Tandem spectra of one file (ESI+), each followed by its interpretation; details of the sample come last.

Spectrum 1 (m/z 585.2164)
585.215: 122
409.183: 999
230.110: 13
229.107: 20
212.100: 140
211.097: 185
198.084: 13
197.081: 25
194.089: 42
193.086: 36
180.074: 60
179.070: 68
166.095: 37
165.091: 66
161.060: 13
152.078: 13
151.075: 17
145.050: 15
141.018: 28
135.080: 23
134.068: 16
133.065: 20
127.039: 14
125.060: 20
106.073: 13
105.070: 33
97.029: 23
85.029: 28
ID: Tentative composition C25H38NaO14+. Another ion of the same compound would help confirm this. RT 3.1 min.
Annotated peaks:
  m/z 585.215 C25H38NaO14+ (precursor)
  m/z 409.183 C19H30NaO8+
  m/z 211.097 C11H15O4+
  m/z 179.070 C10H11O3+
  m/z 165.091 C10H13O2+

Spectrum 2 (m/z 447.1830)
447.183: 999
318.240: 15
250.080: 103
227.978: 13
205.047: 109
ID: Ion formula C18H32NaO11+; adduct and structure open. Another ion of the same compound would help confirm this. RT 3.0 min.

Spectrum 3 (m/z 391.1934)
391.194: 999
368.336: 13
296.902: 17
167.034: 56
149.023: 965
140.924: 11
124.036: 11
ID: Tentative composition C16H32NaO9+. Another ion of the same compound would help confirm this. RT 2.6 min.
Annotated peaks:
  m/z 391.194 C16H32NaO9+ (precursor)
  m/z 167.034 C8H7O4+
  m/z 149.023 C8H5O3+

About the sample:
Species: Stachytarpheta cayennensis
Acquired on: Q Exactive
Method: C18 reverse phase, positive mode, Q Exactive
Latitude and longitude as deposited: 21.62 N, 158.01 W
Material: plant
Extract: methanol-water (4:1)
Dataset: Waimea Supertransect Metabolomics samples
